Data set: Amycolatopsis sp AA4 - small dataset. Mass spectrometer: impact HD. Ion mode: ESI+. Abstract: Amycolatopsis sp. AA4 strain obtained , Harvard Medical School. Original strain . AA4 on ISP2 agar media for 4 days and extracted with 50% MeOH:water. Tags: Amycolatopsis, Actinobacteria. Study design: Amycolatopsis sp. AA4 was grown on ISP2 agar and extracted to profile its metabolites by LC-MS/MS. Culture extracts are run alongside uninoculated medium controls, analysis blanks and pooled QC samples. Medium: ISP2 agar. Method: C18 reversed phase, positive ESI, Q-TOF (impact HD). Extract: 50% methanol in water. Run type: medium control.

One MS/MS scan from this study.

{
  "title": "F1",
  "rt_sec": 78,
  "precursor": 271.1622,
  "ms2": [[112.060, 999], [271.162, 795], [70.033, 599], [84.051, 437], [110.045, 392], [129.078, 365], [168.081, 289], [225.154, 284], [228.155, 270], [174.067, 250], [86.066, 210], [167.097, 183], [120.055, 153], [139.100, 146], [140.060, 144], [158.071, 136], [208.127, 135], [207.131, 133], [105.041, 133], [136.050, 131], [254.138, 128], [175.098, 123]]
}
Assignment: Precursor loses HNCO to 228.155. By mass alone: 120.055 C6H6N3+. No confident formula. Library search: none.
